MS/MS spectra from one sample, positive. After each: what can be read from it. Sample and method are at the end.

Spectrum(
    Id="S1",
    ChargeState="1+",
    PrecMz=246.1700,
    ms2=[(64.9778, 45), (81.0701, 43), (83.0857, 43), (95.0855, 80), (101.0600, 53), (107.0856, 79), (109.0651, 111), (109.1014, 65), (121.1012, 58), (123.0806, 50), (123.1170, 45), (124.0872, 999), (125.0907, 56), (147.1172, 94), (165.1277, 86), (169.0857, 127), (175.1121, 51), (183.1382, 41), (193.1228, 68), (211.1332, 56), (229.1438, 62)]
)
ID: C12H24NO4+; most likely C12H20O4 as [M+NH4]+. No structure assigned. RT = 170 s

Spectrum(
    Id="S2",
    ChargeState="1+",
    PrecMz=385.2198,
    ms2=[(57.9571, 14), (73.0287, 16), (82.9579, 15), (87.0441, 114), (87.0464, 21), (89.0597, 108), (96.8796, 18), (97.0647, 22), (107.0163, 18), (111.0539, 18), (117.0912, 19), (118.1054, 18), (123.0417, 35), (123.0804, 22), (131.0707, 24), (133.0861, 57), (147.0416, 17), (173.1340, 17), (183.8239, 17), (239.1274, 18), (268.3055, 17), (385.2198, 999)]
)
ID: Tentative composition C18H34NaO7+. This ion alone may not settle the call. Estimated probability 0.71. RT = 171 s.
Assigned peaks: 73.0287 C3H5O2+ | 87.0441 C4H7O2+ | 89.0597 C4H9O2+ | 97.0647 C6H9O+ | 117.0912 C6H13O2+ | 123.0417 C5H8NaO2+ | 123.0804 C8H11O+ | 131.0707 C6H11O3+ | 133.0861 C6H13O3+ | 385.2198 C18H34NaO7+ precursor

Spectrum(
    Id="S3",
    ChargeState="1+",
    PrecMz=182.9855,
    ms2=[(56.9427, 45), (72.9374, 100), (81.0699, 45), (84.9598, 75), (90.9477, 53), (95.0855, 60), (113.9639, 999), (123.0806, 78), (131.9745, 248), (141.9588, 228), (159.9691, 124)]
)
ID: Likely inorganic or metal-containing ion. Estimated probability 0.80. RT = 172 s

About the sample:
Acquired on: Q Exactive
Run type: blank
Dataset: Schizophrenia and aging study
